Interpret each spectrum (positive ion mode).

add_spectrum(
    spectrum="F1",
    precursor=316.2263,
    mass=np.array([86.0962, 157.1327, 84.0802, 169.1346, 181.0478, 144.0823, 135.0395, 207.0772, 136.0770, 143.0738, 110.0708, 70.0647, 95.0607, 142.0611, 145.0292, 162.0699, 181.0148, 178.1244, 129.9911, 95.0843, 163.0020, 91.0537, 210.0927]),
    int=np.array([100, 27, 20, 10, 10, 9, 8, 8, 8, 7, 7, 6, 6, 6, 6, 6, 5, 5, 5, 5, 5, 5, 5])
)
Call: Ion formula probably C15H30N3O4+. A better scan would help confirm this. Estimated probability 0.58. It comes off at 3.1 min.
Peak assignments: 70.0647 C4H8N+; 84.0802 C5H10N+; 86.0962 C5H12N+; 91.0537 C7H7+; 95.0607 C5H7N2+; 95.0843 C7H11+; 110.0708 C5H8N3+; 135.0395 C3H7N2O4+; 136.0770 C8H10NO+; 142.0611 C5H8N3O2+; 145.0292 C9H5O2+; 157.1327 C8H17N2O+; 169.1346 C9H17N2O+

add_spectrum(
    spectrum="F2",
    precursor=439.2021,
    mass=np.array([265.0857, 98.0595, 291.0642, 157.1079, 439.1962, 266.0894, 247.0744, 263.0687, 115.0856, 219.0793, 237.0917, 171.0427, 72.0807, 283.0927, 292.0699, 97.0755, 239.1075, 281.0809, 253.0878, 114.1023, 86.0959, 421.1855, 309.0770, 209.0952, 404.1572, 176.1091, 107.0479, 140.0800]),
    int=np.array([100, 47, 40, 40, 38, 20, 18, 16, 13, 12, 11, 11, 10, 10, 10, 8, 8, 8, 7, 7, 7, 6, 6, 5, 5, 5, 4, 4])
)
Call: [M+H]+ of C23H26N4O5; a weak lead is NC(N)=NCCCCNC(=O)C1c2cc(C=CC(=O)O)ccc2OC1c1ccc(O)cc1 or something close to it. Estimated probability 0.51. It comes off at 3.5 min.
Peak assignments: 72.0807 C4H10N+; 86.0959 C5H12N+; 97.0755 C5H9N2+; 98.0595 C5H8NO+; 107.0479 C7H7O+; 114.1023 C5H12N3+; 115.0856 C5H11N2O+; 140.0800 C6H10N3O+; 157.1079 C6H13N4O+; 171.0427 C11H7O2+; 209.0952 C15H13O+; 219.0793 C16H11O+; 237.0917 C16H13O2+; 239.1075 C16H15O2+; 247.0744 C17H11O2+; 253.0878 C16H13O3+; 263.0687 C17H11O3+; 265.0857 C17H13O3+; 281.0809 C17H13O4+; 283.0927 C17H15O4+; 291.0642 C18H11O4+; 404.1572 C23H22N3O4+ loss of H2O + NH3; 421.1855 C23H25N4O4+ loss of H2O; 439.1962 C23H27N4O5+ (precursor)
Possible structures for C23H26N4O5 [M+H]+ (probability): NC(N)=NCCCCNC(=O)C1c2cc(C=CC(=O)O)ccc2OC1c1ccc(O)cc1: 38%; NC(N)=NCCCCNC(=O)C=Cc1ccc2c(c1)C(C(=O)O)C(c1ccc(O)cc1)O2: 7%; N=C(N)NCCCCNC(=O)C1C(=Cc2ccc(O)cc2)C(=O)OC1c1ccc(O)cc1 (in silico): 3%; not listed: 52%

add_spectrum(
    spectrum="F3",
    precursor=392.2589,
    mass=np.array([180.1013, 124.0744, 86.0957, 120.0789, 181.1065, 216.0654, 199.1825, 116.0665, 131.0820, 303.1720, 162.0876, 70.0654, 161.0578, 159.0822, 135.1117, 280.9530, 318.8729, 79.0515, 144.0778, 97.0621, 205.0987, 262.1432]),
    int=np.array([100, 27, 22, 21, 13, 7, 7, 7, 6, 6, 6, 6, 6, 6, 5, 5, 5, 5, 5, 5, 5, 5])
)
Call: Ion formula probably C21H34N3O4+. A better scan would help confirm this. Estimated probability 0.68. It comes off at 3.7 min.
Peak assignments: 70.0654 C4H8N+; 86.0957 C5H12N+; 120.0789 C8H10N+; 124.0744 C7H10NO+; 131.0820 C5H11N2O2+; 135.1117 C5H15N2O2+; 162.0876 C5H12N3O3+; 180.1013 C10H14NO2+; 262.1432 C15H20NO3+

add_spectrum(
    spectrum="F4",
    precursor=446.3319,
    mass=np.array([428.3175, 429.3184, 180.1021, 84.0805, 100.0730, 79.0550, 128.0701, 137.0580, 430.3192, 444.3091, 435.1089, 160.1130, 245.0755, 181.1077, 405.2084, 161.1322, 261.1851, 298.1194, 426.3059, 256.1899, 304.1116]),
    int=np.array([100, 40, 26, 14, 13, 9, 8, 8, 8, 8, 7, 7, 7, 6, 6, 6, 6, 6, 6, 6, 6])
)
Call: Ion formula probably C27H44NO4+. A better scan would help confirm this. Estimated probability 0.79. It comes off at 4.0 min.
Peak assignments: 79.0550 C6H7+; 84.0805 C5H10N+; 128.0701 C6H10NO2+; 137.0580 C8H9O2+; 160.1130 C11H14N+; 161.1322 C12H17+; 180.1021 C10H14NO2+; 256.1899 C14H26NO3+; 261.1851 C17H25O2+; 428.3175 C27H42NO3+ loss of H2O

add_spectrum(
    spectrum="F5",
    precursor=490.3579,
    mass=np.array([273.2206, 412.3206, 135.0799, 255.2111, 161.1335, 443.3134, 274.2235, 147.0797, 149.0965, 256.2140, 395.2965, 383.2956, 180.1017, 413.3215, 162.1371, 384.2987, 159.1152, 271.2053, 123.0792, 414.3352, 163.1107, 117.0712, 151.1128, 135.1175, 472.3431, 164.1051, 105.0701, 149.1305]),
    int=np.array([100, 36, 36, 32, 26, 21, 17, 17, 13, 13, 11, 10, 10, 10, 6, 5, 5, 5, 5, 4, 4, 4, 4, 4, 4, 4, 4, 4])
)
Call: Likely formula C29H47NO5 ([M+H]+, ion C29H48NO5+). Likely class: Steroids and steroid derivatives. A better scan would help confirm this. Estimated probability 0.87. It comes off at 4.5 min.
Peak assignments: 117.0712 C9H9+; 123.0792 C8H11O+; 135.0799 C9H11O+; 147.0797 C10H11O+; 149.0965 C10H13O+; 151.1128 C10H15O+; 159.1152 C12H15+; 161.1335 C12H17+; 163.1107 C11H15O+; 180.1017 C10H14NO2+; 255.2111 C19H27+; 271.2053 C19H27O+; 273.2206 C19H29O+; 383.2956 C26H39O2+; 395.2965 C27H39O2+ loss of C2H9NO3; 412.3206 C27H42NO2+ loss of C2H6O3; 414.3352 C27H44NO2+ loss of C2H4O3; 443.3134 C28H43O4+ loss of CH5NO

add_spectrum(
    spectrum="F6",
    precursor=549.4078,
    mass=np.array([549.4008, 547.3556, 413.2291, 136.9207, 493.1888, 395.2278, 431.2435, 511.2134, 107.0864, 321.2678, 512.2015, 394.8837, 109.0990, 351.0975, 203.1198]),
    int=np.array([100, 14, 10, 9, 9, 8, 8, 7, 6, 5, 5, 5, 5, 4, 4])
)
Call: Ion formula probably C30H53N4O5+. A better scan would help confirm this. It comes off at 4.8 min.

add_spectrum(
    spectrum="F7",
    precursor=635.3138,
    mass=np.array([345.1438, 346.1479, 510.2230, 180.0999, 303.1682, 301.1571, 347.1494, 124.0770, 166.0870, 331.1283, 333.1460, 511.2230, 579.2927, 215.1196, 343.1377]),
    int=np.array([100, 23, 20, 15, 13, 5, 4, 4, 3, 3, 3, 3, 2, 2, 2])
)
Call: Ion formula probably C34H43N4O8+. A better scan would help confirm this. Estimated probability 0.67. It comes off at 5.1 min.
Peak assignments: 124.0770 C7H10NO+

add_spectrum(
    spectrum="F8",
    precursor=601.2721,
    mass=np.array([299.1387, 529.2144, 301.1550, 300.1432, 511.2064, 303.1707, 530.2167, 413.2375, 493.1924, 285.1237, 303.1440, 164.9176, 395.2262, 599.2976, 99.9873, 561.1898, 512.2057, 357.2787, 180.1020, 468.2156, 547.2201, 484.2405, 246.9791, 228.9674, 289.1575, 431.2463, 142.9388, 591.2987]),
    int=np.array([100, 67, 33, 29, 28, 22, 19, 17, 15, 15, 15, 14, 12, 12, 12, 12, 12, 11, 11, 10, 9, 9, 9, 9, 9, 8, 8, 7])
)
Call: Likely formula C33H36N4O7 ([M+H]+, ion C33H37N4O7+). Likely class: Tetrapyrroles and derivatives. A better scan would help confirm this. Estimated probability 0.83. It comes off at 5.2 min.
Peak assignments: 180.1020 C10H14NO2+; 289.1575 C21H21O+; 493.1924 C27H29N2O7+; 512.2057 C31H30NO6+ loss of C2H7N3O; 547.2201 C29H31N4O7+ loss of C4H6

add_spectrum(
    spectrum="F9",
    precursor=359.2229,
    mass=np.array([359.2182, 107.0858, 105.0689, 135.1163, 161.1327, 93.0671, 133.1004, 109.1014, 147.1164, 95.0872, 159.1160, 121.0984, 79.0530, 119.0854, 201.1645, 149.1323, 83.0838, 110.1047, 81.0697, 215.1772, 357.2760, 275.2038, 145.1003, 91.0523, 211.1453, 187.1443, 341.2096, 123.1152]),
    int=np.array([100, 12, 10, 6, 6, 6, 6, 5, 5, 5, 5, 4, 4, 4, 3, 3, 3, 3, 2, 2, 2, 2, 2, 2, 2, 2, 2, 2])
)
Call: Ion formula probably C22H31O4+. Estimated probability 0.56. It comes off at 5.2 min.
Peak assignments: 79.0530 C6H7+; 81.0697 C6H9+; 83.0838 C6H11+; 91.0523 C7H7+; 105.0689 C8H9+; 107.0858 C8H11+; 109.1014 C8H13+; 119.0854 C9H11+; 123.1152 C9H15+; 133.1004 C10H13+; 135.1163 C10H15+; 145.1003 C11H13+; 147.1164 C11H15+; 149.1323 C11H17+; 159.1160 C12H15+; 161.1327 C12H17+; 201.1645 C15H21+; 211.1453 C16H19+; 215.1772 C16H23+; 341.2096 C22H29O3+ loss of H2O; 359.2182 C22H31O4+ (precursor)

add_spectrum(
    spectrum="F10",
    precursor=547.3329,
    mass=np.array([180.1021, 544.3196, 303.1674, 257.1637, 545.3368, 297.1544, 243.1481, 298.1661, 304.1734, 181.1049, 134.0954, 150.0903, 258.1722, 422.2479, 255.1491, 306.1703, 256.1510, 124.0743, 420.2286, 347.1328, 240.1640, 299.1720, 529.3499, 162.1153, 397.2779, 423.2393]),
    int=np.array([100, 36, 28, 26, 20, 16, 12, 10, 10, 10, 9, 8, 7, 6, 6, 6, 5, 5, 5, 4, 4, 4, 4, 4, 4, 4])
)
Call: Ion formula probably C32H43N4O4+. A better scan would help confirm this. Estimated probability 0.69. It comes off at 5.3 min.
Peak assignments: 124.0743 C7H10NO+; 134.0954 C9H12N+; 150.0903 C9H12NO+; 180.1021 C10H14NO2+; 243.1481 C15H19N2O+; 255.1491 C16H19N2O+; 256.1510 C13H22NO4+; 257.1637 C16H21N2O+; 297.1544 C13H21N4O4+; 303.1674 C17H23N2O3+; 306.1703 C17H24NO4+; 422.2479 C30H32NO+

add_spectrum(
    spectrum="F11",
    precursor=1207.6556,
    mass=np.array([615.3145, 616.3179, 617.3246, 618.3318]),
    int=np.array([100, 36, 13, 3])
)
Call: Composition C66H88N8NaO12+; not identified further. Another ion of the same compound would help confirm this. Much of the strong signal is not assigned to this ion. It comes off at 5.4 min.

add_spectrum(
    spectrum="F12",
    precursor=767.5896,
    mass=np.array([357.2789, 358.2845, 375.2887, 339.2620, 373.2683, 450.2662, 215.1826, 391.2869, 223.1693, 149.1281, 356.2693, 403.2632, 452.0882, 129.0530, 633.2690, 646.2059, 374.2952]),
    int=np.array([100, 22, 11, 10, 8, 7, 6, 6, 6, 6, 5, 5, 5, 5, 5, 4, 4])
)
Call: [M+H]+ of C48H78O7; a weak lead is CC(CCC(=O)OC1CCC2(C)C(CCC3C2CC(O)C2(C)C(C(C)CCC(=O)O)CCC32)C1)C1CCC2C3CCC4CC(O)CCC4(C)C3CC(O)C12C or something close to it. Likely class: Steroids and steroid derivatives. Estimated probability 0.52. It comes off at 5.6 min.
Peak assignments: 129.0530 C6H9O3+; 223.1693 C14H23O2+; 357.2789 C24H37O2+; 373.2683 C24H37O3+; 375.2887 C24H39O3+; 391.2869 C24H39O4+
Possible structures for C48H78O7 [M+H]+ (probability): CC(CCC(=O)OC1CCC2(C)C(C1)CC(O)C1C2CCC2(C)C(C(C)CCC(=O)O)CCC12)C1CCC2C3C(O)CC4CC(O)CCC4(C)C3CCC12C: 12%; CC(CCC(=O)OC1CCC2(C)C(CCC3C2CC(O)C2(C)C(C(C)CCC(=O)O)CCC32)C1)C1CCC2C3CCC4CC(O)CCC4(C)C3CC(O)C12C: 8%; CC(CCC(=O)O)C1CCC2C3C(O)CC4CC(OC(=O)CCC(C)C5CCC6C7CCC8CC(O)CCC8(C)C7CC(O)C56C)CCC4(C)C3CCC12C: 3%; CC(CCC(=O)OC1CCC2(C)C(C1)CC(O)C1C2CCC2(C)C(C(C)CCC(=O)O)CCC12)C1CCC2C3CC(O)C4CC(O)CCC4(C)C3CCC12C: 3%; CC(CCC(=O)OC1CC2CC(O)CCC2(C)C2CCC3(C)C(C(C)CCC(=O)O)CCC3C12)C1CCC2C3C(O)CC4CC(O)CCC4(C)C3CCC12C: 3%; not listed: 71%

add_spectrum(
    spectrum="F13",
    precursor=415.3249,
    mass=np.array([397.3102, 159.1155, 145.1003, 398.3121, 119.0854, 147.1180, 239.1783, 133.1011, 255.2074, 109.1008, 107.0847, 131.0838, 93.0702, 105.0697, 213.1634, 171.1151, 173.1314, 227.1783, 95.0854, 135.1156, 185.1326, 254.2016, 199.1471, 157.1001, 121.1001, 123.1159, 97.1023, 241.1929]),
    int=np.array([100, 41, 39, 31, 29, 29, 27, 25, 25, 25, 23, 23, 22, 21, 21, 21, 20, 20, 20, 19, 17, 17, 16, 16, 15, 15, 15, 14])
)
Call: [M+H-2H2O]+ of C27H46O5; probably trihydroxycholestanoic acid, CC(CCCC(C)C1CCC2C3C(O)CC4CC(O)CCC4(C)C3CC(O)C12C)C(=O)O or a near isomer. Likely class: Steroids and steroid derivatives. Estimated probability 0.84. It comes off at 6.1 min.
Peak assignments: 93.0702 C7H9+; 95.0854 C7H11+; 97.1023 C7H13+; 105.0697 C8H9+; 107.0847 C8H11+; 109.1008 C8H13+; 119.0854 C9H11+; 121.1001 C9H13+; 123.1159 C9H15+; 131.0838 C10H11+; 133.1011 C10H13+; 135.1156 C10H15+; 145.1003 C11H13+; 147.1180 C11H15+; 157.1001 C12H13+; 159.1155 C12H15+; 171.1151 C13H15+; 173.1314 C13H17+; 185.1326 C14H17+; 199.1471 C15H19+; 213.1634 C16H21+; 227.1783 C17H23+; 239.1783 C18H23+; 241.1929 C18H25+; 255.2074 C19H27+; 397.3102 C27H41O2+ loss of H2O
Possible structures for C27H46O5 [M+H-2H2O]+ (probability): trihydroxycholestanoic acid, CC(CCCC(C)C1CCC2C3C(O)CC4CC(O)CCC4(C)C3CC(O)C12C)C(=O)O: 21%; CC(CCCC(C)C1CC(O)C2C3C(O)CC4CC(O)CCC4(C)C3CCC12C)C(=O)O: 6%; CCC1C(O)C2C(CC(O)C3(C)C(C(C)CC(C)C(=O)O)CCC23)C2(C)CCC(O)CC12: 4%; not listed: 69%

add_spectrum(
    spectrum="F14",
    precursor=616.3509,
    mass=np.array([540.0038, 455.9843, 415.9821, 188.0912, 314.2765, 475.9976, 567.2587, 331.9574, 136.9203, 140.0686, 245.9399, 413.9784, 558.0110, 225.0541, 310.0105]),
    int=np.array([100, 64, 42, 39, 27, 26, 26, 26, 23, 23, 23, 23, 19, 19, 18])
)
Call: Ion formula probably C27H55NO12P+. A better scan would help confirm this. Much of the strong signal is not assigned to this ion. It comes off at 6.3 min.

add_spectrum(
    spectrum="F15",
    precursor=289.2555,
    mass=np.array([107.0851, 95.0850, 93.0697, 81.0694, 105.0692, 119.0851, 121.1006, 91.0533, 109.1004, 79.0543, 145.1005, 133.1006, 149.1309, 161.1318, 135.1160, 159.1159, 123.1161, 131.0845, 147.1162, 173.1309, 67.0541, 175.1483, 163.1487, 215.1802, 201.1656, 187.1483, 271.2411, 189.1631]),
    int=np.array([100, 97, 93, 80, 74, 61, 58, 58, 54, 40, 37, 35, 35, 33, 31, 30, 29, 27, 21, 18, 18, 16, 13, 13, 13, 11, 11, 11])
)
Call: Ion formula probably C20H33O+. Estimated probability 0.80. It comes off at 6.7 min.
Peak assignments: 67.0541 C5H7+; 79.0543 C6H7+; 81.0694 C6H9+; 91.0533 C7H7+; 93.0697 C7H9+; 95.0850 C7H11+; 105.0692 C8H9+; 107.0851 C8H11+; 109.1004 C8H13+; 119.0851 C9H11+; 121.1006 C9H13+; 123.1161 C9H15+; 131.0845 C10H11+; 133.1006 C10H13+; 135.1160 C10H15+; 145.1005 C11H13+; 147.1162 C11H15+; 149.1309 C11H17+; 159.1159 C12H15+; 161.1318 C12H17+; 163.1487 C12H19+; 173.1309 C13H17+; 175.1483 C13H19+; 187.1483 C14H19+; 189.1631 C14H21+; 215.1802 C16H23+ loss of C4H10O; 271.2411 C20H31+ loss of H2O

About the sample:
Organism or sample type: Homo sapiens
Mass spectrometer: maXis
Preparation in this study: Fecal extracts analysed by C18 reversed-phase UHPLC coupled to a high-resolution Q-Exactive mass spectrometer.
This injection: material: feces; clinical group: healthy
Study: IBD Severity Part 2 Human Samples
